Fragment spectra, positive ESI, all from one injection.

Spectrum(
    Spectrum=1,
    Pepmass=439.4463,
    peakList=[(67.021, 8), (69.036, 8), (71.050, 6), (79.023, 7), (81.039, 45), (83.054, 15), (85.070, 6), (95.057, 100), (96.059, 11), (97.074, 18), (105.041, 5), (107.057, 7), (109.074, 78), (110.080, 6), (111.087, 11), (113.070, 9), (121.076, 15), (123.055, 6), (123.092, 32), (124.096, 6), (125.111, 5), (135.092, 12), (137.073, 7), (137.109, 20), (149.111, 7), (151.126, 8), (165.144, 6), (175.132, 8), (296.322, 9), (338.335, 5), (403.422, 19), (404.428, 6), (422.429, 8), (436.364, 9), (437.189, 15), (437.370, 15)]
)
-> Fragments with one fitting formula: 135.092 C8H11N2+, 123.092 C7H11N2+, 123.055 C6H7N2O+, 121.076 C7H9N2+. Elutes at 7.4 min.

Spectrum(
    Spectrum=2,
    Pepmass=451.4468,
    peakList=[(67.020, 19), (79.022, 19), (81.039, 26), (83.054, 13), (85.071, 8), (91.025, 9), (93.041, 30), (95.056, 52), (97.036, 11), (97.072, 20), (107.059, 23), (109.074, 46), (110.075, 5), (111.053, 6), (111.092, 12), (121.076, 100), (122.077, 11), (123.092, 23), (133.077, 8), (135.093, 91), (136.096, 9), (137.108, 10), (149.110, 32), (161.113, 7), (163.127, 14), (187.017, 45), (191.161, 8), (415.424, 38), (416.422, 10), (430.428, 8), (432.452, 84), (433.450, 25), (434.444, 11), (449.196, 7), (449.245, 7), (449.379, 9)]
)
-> Neutral losses: 2 H2O to 415.424. Fragments with one fitting formula: 137.108 C8H13N2+, 123.092 C7H11N2+, 121.076 C7H9N2+, 111.092 C6H11N2+. Elutes at 7.4 min.

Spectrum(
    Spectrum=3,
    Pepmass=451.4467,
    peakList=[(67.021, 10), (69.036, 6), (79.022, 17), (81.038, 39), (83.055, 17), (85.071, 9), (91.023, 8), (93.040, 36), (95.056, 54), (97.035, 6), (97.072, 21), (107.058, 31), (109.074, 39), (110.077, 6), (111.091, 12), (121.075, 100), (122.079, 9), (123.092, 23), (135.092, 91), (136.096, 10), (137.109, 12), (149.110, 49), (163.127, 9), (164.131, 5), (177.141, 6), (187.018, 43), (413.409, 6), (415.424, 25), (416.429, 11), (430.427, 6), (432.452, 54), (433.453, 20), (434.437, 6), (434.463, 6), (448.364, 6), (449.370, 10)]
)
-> Neutral losses: 2 H2O to 415.424. Fragments with one fitting formula: 123.092 C7H11N2+. Elutes at 7.5 min.

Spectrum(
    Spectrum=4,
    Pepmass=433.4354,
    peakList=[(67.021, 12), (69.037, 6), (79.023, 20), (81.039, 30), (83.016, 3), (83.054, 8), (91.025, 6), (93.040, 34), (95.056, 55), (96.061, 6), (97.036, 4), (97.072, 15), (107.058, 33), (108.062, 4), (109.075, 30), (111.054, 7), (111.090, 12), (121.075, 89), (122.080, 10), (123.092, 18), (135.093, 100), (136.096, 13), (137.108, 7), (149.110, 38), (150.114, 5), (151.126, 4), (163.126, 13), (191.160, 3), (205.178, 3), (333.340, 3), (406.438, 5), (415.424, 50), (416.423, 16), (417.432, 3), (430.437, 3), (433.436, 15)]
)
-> Neutral losses: H2O to 415.424. Fragments with one fitting formula: 123.092 C7H11N2+. Elutes at 7.5 min.

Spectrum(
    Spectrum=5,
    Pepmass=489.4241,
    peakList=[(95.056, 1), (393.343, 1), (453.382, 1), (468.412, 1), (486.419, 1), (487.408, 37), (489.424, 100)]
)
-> Formula candidates: C31H57N2S+ (68% of fragment height). Elutes at 7.6 min.

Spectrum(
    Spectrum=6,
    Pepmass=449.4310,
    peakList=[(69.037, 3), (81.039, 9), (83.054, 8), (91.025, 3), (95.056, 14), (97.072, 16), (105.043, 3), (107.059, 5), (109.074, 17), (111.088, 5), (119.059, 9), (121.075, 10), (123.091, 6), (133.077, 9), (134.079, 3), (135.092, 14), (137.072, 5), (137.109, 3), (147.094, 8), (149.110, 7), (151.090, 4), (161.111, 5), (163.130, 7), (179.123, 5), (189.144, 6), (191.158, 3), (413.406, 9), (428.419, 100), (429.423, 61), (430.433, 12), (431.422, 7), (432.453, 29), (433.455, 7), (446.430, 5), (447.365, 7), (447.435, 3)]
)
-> Neutral losses: HF to 429.423. Fragments with one fitting formula: 135.092 C8H11N2+. Elutes at 7.6 min.

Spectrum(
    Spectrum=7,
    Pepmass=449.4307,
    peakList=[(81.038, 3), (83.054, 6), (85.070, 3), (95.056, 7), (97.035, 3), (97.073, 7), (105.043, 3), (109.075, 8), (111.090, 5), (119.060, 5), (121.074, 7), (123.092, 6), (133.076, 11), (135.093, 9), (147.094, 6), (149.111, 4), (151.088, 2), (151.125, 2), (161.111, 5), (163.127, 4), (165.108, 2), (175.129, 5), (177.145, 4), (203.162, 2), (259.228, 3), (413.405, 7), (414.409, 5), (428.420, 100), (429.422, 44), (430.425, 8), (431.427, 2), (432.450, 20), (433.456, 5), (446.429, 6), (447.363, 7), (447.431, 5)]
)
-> Fragments with one fitting formula: 123.092 C7H11N2+. Elutes at 7.6 min.

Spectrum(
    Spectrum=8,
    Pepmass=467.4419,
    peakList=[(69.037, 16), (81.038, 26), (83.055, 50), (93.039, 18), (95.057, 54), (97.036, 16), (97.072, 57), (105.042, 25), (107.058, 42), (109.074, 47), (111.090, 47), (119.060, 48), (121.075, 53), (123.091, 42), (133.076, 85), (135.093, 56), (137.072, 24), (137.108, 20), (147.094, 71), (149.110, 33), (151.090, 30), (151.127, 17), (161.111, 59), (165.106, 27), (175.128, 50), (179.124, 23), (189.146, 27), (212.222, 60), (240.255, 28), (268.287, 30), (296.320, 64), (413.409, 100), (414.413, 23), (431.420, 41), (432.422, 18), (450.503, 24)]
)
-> Neutral losses: 2 H2O to 431.420, 3 H2O to 413.409. Elutes at 7.6 min.

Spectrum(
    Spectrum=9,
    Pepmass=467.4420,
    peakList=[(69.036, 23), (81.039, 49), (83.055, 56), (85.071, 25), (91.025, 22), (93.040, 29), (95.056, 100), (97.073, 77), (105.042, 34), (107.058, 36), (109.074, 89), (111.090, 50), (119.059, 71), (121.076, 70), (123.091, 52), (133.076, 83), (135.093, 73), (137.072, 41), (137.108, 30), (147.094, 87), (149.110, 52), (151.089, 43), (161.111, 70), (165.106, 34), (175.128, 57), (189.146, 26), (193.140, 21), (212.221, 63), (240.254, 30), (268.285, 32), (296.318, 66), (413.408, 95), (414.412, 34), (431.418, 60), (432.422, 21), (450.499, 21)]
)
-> Fragments with one fitting formula: 121.076 C7H9N2+. Elutes at 7.7 min.

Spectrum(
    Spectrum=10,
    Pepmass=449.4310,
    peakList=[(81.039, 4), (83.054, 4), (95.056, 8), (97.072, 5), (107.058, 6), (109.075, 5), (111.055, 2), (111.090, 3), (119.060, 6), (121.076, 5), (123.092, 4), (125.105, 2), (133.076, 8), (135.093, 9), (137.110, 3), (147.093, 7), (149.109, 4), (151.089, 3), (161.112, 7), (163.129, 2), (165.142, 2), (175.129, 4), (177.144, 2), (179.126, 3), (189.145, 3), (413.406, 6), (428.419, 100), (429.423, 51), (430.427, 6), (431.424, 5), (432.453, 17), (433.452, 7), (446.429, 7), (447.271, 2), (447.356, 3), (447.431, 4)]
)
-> Fragments with one fitting formula: 121.076 C7H9N2+. Elutes at 7.7 min.

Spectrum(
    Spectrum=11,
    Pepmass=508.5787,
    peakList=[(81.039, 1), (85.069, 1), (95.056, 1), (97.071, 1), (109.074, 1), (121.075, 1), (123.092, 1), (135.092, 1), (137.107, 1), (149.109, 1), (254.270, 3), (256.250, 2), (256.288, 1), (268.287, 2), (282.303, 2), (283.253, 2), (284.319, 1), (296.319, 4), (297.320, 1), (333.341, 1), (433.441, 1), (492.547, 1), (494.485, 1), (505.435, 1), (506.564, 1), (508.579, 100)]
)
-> Fragments with one fitting formula: 137.107 C8H13N2+, 135.092 C8H11N2+, 123.092 C7H11N2+. Elutes at 7.8 min.

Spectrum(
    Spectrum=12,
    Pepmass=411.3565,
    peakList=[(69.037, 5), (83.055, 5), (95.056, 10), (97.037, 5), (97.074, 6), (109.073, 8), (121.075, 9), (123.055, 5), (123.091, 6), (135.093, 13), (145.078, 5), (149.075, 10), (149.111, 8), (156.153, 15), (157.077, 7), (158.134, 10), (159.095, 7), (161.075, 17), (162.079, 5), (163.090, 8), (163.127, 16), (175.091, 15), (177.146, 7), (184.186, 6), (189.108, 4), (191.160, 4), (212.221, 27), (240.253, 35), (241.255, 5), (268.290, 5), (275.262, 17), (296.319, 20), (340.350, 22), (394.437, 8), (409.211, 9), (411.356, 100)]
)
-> Fragments with one fitting formula: 123.091 C7H11N2+, 123.055 C6H7N2O+. Elutes at 7.8 min.

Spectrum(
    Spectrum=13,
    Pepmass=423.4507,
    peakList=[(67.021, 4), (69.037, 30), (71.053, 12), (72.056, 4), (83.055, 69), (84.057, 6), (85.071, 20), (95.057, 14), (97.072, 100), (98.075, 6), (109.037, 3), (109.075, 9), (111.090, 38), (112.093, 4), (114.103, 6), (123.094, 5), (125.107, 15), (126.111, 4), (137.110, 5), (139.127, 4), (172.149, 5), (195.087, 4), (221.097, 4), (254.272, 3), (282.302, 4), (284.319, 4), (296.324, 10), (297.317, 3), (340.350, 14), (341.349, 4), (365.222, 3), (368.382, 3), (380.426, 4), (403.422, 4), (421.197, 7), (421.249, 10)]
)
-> Fragments with one fitting formula: 125.107 C7H13N2+, 114.103 C5H12N3+. Elutes at 8.1 min.

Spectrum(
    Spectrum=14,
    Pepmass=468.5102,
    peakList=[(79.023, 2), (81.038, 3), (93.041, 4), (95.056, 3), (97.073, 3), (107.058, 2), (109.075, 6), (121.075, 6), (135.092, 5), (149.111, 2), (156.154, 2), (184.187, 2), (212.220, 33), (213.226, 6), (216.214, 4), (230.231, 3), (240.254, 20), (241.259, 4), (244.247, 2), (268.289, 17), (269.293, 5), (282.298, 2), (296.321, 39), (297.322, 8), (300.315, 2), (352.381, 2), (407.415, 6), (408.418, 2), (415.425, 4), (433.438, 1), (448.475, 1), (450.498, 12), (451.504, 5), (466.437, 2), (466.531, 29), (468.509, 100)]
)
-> Neutral losses: H2O to 450.498. Fragments with one fitting formula: 135.092 C8H11N2+. Elutes at 8.2 min.

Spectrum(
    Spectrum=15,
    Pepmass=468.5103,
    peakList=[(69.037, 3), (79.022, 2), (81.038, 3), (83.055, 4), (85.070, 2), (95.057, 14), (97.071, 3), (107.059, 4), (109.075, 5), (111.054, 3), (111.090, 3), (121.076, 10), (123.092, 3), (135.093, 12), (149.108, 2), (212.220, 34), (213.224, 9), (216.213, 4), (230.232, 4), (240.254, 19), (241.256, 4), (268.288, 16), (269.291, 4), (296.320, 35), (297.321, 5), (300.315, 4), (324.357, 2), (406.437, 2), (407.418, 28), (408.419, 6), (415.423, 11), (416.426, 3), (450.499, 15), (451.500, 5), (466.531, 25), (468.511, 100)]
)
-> Neutral losses: H2O to 450.499. Fragments with one fitting formula: 121.076 C7H9N2+. Elutes at 8.3 min.

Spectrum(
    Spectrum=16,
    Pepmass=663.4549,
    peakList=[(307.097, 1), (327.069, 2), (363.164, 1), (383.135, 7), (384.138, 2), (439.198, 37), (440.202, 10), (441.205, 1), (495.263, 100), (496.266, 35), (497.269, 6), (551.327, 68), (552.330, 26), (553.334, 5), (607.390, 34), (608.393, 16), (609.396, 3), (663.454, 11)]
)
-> Composition C42H64O4P+; not identified further. A better scan would help confirm this. Elutes at 8.3 min.

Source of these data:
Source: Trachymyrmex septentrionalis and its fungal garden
MS platform: impact HD
Study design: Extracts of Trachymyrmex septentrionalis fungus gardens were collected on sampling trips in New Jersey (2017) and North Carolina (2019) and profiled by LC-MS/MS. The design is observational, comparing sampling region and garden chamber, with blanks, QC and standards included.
Extract: dichloromethane:methanol 2:1
Material: fungus garden
Latitude and longitude as deposited: 34.93 N, 79.36 W
Dataset: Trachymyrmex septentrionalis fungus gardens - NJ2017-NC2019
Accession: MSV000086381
